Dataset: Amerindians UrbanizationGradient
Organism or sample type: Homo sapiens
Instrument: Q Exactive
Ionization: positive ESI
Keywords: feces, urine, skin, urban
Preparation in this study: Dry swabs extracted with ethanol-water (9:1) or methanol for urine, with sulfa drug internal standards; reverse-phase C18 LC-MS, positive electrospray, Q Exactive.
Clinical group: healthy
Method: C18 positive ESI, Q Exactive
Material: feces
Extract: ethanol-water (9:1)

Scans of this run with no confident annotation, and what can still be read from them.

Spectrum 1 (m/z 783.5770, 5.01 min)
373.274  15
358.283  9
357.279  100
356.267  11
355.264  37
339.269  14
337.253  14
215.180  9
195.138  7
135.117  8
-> Tentative composition C48H79O8+. (p = 0.58).
Peaks: m/z 135.117 C10H15+; m/z 195.138 C12H19O2+; m/z 215.180 C16H23+; m/z 337.253 C24H33O+; m/z 339.269 C24H35O+; m/z 355.264 C24H35O2+; m/z 357.279 C24H37O2+; m/z 373.274 C24H37O3+
Structure candidates for C48H78O8 [M+H]+, most likely first: CC(CCC(=O)O)C1CCC2C3C(O)CC4CC(OC(=O)CCC(C)C5CCC6C7C(O)CC8CC(O)CCC8(C)C7CC(O)C56C)CCC4(C)C3CCC12C 0.08; CC(CCC(=O)OC1CCC2(C)C(C1)CC(O)C1C2CC(O)C2(C)C(C(C)CCC(=O)O)CCC12)C1CCC2C3CCC4CC(O)CCC4(C)C3CC(O)C12C 0.03; not listed 0.89

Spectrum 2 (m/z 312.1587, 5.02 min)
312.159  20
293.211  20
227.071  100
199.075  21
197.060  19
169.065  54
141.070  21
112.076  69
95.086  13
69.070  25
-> Tentatively Piperettine, O=C(C=CC=CC=Cc1ccc2c(c1)OCO2)N1CCCCC1 (C19H21NO3, [M+H]+). Likely class: Benzodioxoles. (p = 0.52).
Peaks: m/z 69.070 C5H9+; m/z 95.086 C7H11+; m/z 112.076 C6H10NO+; m/z 141.070 C11H9+; m/z 169.065 C12H9O+; m/z 197.060 C13H9O2+; m/z 199.075 C13H11O2+; m/z 227.071 C14H11O3+ (C5H11N lost); m/z 312.159 C19H22NO3+ precursor
Structure candidates for C19H21NO3 [M+H]+, most likely first: Piperettine, O=C(C=CC=CC=Cc1ccc2c(c1)OCO2)N1CCCCC1 0.52; not listed 0.48

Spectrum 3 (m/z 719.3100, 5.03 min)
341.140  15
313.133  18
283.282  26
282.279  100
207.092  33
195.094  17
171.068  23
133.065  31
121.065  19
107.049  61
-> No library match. No confident formula.

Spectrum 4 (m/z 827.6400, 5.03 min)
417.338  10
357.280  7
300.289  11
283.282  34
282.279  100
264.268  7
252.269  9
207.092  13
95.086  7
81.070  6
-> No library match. No confident formula. Fragments with one fitting formula: 95.086 C7H11+, 81.070 C6H9+.

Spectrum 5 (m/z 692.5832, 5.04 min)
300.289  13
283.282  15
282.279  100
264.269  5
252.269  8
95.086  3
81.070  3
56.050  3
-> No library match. Tentative formulas, best first: C42H78NO6+ 0.64. The first would be C42H74O6 as [M+NH4]+. Under C42H78NO6+: fragment formulas: 300.289 C18H38NO2+, 282.279 C18H36NO+, 264.269 C18H34N+, 252.269 C17H34N+.

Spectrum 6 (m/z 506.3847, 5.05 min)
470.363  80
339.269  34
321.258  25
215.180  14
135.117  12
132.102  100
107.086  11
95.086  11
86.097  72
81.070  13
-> Likely leucinodeoxycholic acid, CC(C)CC(NC(=O)CCC(C)C1CCC2C3CCC4CC(O)CCC4(C)C3CC(O)C12C)C(=O)O or a close isomer (C30H51NO5, [M+H]+). Likely class: Steroids and steroid derivatives. (p = 0.73).
Peaks: m/z 81.070 C6H9+; m/z 86.097 C5H12N+; m/z 95.086 C7H11+; m/z 107.086 C8H11+; m/z 132.102 C6H14NO2+; m/z 135.117 C10H15+; m/z 215.180 C16H23+; m/z 470.363 C30H48NO3+ (2 H2O lost)
Structure candidates for C30H51NO5 [M+H]+, most likely first: leucinodeoxycholic acid, CC(C)CC(NC(=O)CCC(C)C1CCC2C3CCC4CC(O)CCC4(C)C3CC(O)C12C)C(=O)O 0.73; Ile-DCA, CCC(C)C(NC(=O)CCC(C)C1CCC2C3CCC4CC(O)CCC4(C)C3CC(O)C12C)C(=O)O 0.03; not listed 0.24

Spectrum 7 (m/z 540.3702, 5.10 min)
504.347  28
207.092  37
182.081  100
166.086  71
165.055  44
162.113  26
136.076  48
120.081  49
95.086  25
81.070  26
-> Tentatively tyrosinolithocholic acid, CC(CCC(=O)NC(Cc1ccc(O)cc1)C(=O)O)C1CCC2C3CCC4CC(O)CCC4(C)C3CCC12C or a related isomer (C33H49NO5, [M+H]+). Likely class: Steroids and steroid derivatives. (p = 0.52).
Peaks: m/z 81.070 C6H9+; m/z 95.086 C7H11+; m/z 120.081 C8H10N+; m/z 136.076 C8H10NO+; m/z 162.113 C7H16NO3+; m/z 165.055 C9H9O3+; m/z 166.086 C9H12NO2+; m/z 182.081 C9H12NO3+; m/z 504.347 C33H46NO3+ (2 H2O lost)
Structure candidates for C33H49NO5 [M+H]+, most likely first: tyrosinolithocholic acid, CC(CCC(=O)NC(Cc1ccc(O)cc1)C(=O)O)C1CCC2C3CCC4CC(O)CCC4(C)C3CCC12C 0.32; CC(CCC(=O)NC(Cc1ccc(O)cc1)C(=O)O)C1CCC2C3C(O)CC4CCCCC4(C)C3CCC12C (in silico) 0.04; not listed 0.64

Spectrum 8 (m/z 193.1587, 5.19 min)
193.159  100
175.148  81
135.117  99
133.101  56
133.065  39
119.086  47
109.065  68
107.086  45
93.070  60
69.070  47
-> Tentatively Ionone, CC(=O)C=CC1C(C)=CCCC1(C)C (C13H20O, [M+H]+). (p = 0.65).
Peaks: m/z 69.070 C5H9+; m/z 93.070 C7H9+; m/z 107.086 C8H11+ (C5H10O lost); m/z 109.065 C7H9O+ (C6H12 lost); m/z 119.086 C9H11+ (C4H10O lost); m/z 133.101 C10H13+ (C3H8O lost); m/z 135.117 C10H15+ (C3H6O lost); m/z 175.148 C13H19+ (H2O lost); m/z 193.159 C13H21O+ precursor
Structure candidates for C13H20O [M+H]+, most likely first: Ionone, CC(=O)C=CC1C(C)=CCCC1(C)C 0.65; pseudoionone, CC(=O)C=CC=C(C)CCC=C(C)C 0.09; not listed 0.26

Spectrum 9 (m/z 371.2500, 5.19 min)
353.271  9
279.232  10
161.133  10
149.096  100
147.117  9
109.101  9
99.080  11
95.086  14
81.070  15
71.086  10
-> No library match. No confident formula. Fragments with one fitting formula: 161.133 C12H17+, 147.117 C11H15+, 109.101 C8H13+, 95.086 C7H11+, 81.070 C6H9+, 71.086 C5H11+.

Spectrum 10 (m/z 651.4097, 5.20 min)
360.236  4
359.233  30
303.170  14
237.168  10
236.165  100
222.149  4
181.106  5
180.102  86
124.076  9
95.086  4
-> Tentative composition C31H64KO11+. Another ion of the same compound would help confirm this. Much of the strong signal is not assigned to this ion.

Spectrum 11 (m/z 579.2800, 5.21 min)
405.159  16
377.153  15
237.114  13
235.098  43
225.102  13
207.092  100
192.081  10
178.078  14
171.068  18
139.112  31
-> Tentative composition C31H40ClN6O3+. (p = 0.58).
Peaks: m/z 139.112 C9H15O+; m/z 171.068 C8H12ClN2+; m/z 178.078 C14H10+•; m/z 192.081 C14H10N+; m/z 207.092 C14H11N2+; m/z 225.102 C14H13N2O+; m/z 235.098 C14H11N4+; m/z 237.114 C14H13N4+; m/z 377.153 C22H22ClN4+; m/z 405.159 C22H22ClN6+

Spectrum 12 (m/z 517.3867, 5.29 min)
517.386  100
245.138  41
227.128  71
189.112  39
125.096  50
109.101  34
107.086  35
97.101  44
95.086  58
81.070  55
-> Composition C32H53O5+; not identified further. This scan alone may not settle the call. (p = 0.95).
Peaks: m/z 81.070 C6H9+; m/z 95.086 C7H11+; m/z 97.101 C7H13+; m/z 107.086 C8H11+; m/z 109.101 C8H13+; m/z 125.096 C8H13O+; m/z 189.112 C9H17O4+; m/z 227.128 C12H19O4+; m/z 245.138 C12H21O5+; m/z 517.386 C32H53O5+ precursor

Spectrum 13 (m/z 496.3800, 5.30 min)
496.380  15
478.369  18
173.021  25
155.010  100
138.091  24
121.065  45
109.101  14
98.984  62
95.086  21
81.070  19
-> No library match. No confident formula. Neutral losses: H2O to 478.369. Fragments with one fitting formula: 109.101 C8H13+, 95.086 C7H11+, 81.070 C6H9+.

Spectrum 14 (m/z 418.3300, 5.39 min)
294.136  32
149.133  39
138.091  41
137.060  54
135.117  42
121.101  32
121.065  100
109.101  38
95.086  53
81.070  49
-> Tentative composition C26H44NO3+. Likely class: Steroids and steroid derivatives. (p = 0.84).
Peaks: m/z 81.070 C6H9+; m/z 95.086 C7H11+; m/z 109.101 C8H13+; m/z 121.065 C8H9O+; m/z 135.117 C10H15+; m/z 137.060 C8H9O2+; m/z 138.091 C8H12NO+; m/z 149.133 C11H17+

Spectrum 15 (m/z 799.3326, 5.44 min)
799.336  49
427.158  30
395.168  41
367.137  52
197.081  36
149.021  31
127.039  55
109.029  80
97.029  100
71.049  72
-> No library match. No confident formula. Fragments with one fitting formula: 71.049 C4H7O+.

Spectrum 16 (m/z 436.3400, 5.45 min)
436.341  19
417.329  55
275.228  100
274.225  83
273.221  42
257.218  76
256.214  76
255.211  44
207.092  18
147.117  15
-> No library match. No confident formula. Fragments with one fitting formula: 147.117 C11H15+.

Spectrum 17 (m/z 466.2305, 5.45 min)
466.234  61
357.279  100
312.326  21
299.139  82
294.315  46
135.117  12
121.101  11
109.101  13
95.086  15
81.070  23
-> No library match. No confident formula. Fragments with one fitting formula: 135.117 C10H15+, 109.101 C8H13+, 95.086 C7H11+, 81.070 C6H9+.

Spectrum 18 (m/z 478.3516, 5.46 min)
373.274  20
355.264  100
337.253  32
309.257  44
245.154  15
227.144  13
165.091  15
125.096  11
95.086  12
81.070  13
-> Composition C28H48NO5+; not identified further. Much of the strong signal is not assigned to this ion.

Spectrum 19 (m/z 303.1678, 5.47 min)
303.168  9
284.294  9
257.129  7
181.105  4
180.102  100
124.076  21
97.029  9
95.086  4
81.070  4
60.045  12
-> Tentative composition C17H23N2O3+. (p = 0.53).
Peaks: m/z 60.045 C2H6NO+; m/z 81.070 C6H9+; m/z 95.086 C7H11+; m/z 97.029 C5H5O2+; m/z 124.076 C7H10NO+; m/z 180.102 C10H14NO2+; m/z 257.129 C15H17N2O2+ (C2H6O lost); m/z 303.168 C17H23N2O3+ precursor

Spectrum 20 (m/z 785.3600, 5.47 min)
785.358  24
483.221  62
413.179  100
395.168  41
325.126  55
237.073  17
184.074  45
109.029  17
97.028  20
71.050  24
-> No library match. No confident formula. Fragments with one fitting formula: 71.050 C4H7O+.

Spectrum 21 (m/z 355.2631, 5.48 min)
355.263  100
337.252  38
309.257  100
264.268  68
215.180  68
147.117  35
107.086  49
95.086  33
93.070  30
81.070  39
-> Ion C24H35O2+, likely [M+H-2H2O]+ of C24H38O4; structure open. Likely class: Steroids and steroid derivatives. (p = 0.75).
Peaks: m/z 81.070 C6H9+; m/z 93.070 C7H9+; m/z 95.086 C7H11+; m/z 107.086 C8H11+; m/z 147.117 C11H15+; m/z 215.180 C16H23+; m/z 309.257 C23H33+ (CH2O2 lost); m/z 337.252 C24H33O+ (H2O lost); m/z 355.263 C24H35O2+ precursor
Structure candidates for C24H38O4 [M+H-2H2O]+, most likely first: 12-Ketolithocholic acid, CC(CCC(=O)O)C1CCC2C3CCC4CC(O)CCC4(C)C3CC(=O)C12C 0.22; not listed 0.78

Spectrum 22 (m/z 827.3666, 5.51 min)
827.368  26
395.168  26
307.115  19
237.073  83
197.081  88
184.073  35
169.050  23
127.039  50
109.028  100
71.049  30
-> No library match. No confident formula. Fragments with one fitting formula: 71.049 C4H7O+.

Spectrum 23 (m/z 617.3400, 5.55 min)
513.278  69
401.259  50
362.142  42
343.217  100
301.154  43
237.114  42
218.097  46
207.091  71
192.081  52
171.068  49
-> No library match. No confident formula.

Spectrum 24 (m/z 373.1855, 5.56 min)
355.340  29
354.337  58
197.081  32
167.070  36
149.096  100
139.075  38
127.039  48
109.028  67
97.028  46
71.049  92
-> Tentative composition C18H29O8+. (p = 0.53).
Peaks: m/z 71.049 C4H7O+; m/z 97.028 C5H5O2+; m/z 109.028 C6H5O2+; m/z 127.039 C6H7O3+; m/z 139.075 C8H11O2+; m/z 149.096 C10H13O+; m/z 167.070 C9H11O3+; m/z 197.081 C10H13O4+

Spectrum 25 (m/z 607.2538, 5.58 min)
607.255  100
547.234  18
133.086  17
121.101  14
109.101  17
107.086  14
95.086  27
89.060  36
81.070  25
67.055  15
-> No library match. Tentative formulas, best first: C34H39O10+ 0.17. Neutral losses: C2H4O2 to 547.234. Fragments with one fitting formula: 109.101 C8H13+, 107.086 C8H11+, 95.086 C7H11+, 89.060 C4H9O2+, 81.070 C6H9+, 67.055 C5H7+.

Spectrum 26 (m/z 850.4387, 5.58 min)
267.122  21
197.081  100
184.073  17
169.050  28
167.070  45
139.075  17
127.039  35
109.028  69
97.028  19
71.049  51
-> Ion C40H68NO18+, likely [M+NH4]+ of C40H64O18; structure open. Another ion of the same compound would help confirm this. (p = 0.72).
Peaks: m/z 71.049 C4H7O+; m/z 97.028 C5H5O2+; m/z 109.028 C6H5O2+; m/z 127.039 C6H7O3+; m/z 139.075 C8H11O2+; m/z 167.070 C9H11O3+; m/z 169.050 C8H9O4+; m/z 184.073 C9H12O4+•; m/z 197.081 C10H13O4+; m/z 267.122 C14H19O5+

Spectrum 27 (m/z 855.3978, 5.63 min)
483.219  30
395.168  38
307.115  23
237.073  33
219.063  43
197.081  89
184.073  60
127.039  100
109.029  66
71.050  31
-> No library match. No confident formula. Fragments with one fitting formula: 71.050 C4H7O+.

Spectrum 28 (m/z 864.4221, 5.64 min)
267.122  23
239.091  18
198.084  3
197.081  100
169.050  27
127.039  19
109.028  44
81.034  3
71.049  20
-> Tentative composition C40H66NO19+. (p = 0.70).
Peaks: m/z 71.049 C4H7O+; m/z 109.028 C6H5O2+; m/z 127.039 C6H7O3+; m/z 169.050 C8H9O4+; m/z 197.081 C10H13O4+; m/z 239.091 C12H15O5+; m/z 267.122 C14H19O5+
Structure candidates for C40H62O19 [M+NH4]+, most likely first: Sucrose acetate isobutyrate, CC(=O)OCC1OC(OC2(COC(C)=O)OC(COC(=O)C(C)C)C(OC(=O)C(C)C)C2OC(=O)C(C)C)C(OC(=O)C(C)C)C(OC(=O)C(C)C)C1OC(=O)C(C)C 0.48; CC(=O)OCC1OC(OC2(COC(=O)C(C)C)OC(COC(C)=O)C(OC(=O)C(C)C)C2OC(=O)C(C)C)C(OC(=O)C(C)C)C(OC(=O)C(C)C)C1OC(=O)C(C)C 0.04; not listed 0.48

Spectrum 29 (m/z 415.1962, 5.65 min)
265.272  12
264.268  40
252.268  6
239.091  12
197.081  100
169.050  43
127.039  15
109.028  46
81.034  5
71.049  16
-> Tentative composition C20H31O9+. (p = 0.76).
Peaks: m/z 71.049 C4H7O+; m/z 81.034 C5H5O+; m/z 109.028 C6H5O2+; m/z 127.039 C6H7O3+; m/z 169.050 C8H9O4+; m/z 197.081 C10H13O4+; m/z 239.091 C12H15O5+

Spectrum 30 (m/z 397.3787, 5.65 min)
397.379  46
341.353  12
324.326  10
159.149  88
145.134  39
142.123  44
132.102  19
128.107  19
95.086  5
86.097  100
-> Ion C24H49N2O2+, likely [M+H]+ of C24H48N2O2; structure open. (p = 0.87).
Peaks: m/z 86.097 C5H12N+; m/z 95.086 C7H11+; m/z 128.107 C7H14NO+; m/z 132.102 C6H14NO2+; m/z 142.123 C8H16NO+; m/z 145.134 C7H17N2O+; m/z 159.149 C8H19N2O+; m/z 324.326 C21H42NO+ (C3H7NO lost); m/z 341.353 C21H45N2O+ (C3H4O lost); m/z 397.379 C24H49N2O2+ precursor
Structure candidates for C24H48N2O2 [M+H]+, most likely first: CCCCCCCCCCCCCCCCC(=O)NCCCCCNC(C)=O (in silico) 0.12; not listed 0.88
